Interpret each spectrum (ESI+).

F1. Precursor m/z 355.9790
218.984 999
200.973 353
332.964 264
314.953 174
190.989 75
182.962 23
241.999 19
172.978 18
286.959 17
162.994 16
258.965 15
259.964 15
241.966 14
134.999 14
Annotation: Likely inorganic or metal-containing ion. (p = 0.80). Retention time: 33 s.

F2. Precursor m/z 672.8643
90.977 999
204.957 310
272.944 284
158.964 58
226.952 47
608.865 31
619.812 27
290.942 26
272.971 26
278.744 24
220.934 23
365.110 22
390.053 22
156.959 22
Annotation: Likely inorganic or metal-containing ion. (p = 0.80). Retention time: 34 s.

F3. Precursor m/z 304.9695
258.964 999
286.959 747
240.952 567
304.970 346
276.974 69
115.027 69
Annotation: Likely inorganic or metal-containing ion. (p = 0.65). Retention time: 34 s.

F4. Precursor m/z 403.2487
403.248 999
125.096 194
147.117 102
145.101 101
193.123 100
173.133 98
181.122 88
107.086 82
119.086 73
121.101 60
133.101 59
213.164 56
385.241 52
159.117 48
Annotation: Ion C24H35O5+, likely [M+H]+ of C24H34O5; structure open. (p = 0.85). Retention time: 338 s.
Possible structures for C24H34O5 [M+H]+ (probability): Gamabufotalin, CC12CCC(O)CC1CCC1C2C(O)CC2(C)C(c3ccc(=O)oc3)CCC12O 20% | Aspernidgulene B1, CCC(C)C(=O)C(C)=CC(C)=CC=CC=CC1(C)C(C)C(=O)OC1C(C)C(=O)O 3% | other 77%
Annotated peaks: 107.086 C8H11+ | 119.086 C9H11+ | 121.101 C9H13+ | 125.096 C8H13O+ | 133.101 C10H13+ | 145.101 C11H13+ | 147.117 C11H15+ | 159.117 C12H15+ | 173.133 C13H17+ | 181.122 C11H17O2+ | 193.123 C12H17O2+ | 213.164 C16H21+ | 403.248 C24H35O5+ (precursor)

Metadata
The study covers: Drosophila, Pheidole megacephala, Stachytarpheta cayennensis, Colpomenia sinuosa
Instrument: Q Exactive
Preparation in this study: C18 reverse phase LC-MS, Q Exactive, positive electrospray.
Latitude and longitude as deposited: 21.65 N, 158.07 W
Method: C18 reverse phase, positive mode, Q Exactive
Extract: methanol-water (7:3)
Data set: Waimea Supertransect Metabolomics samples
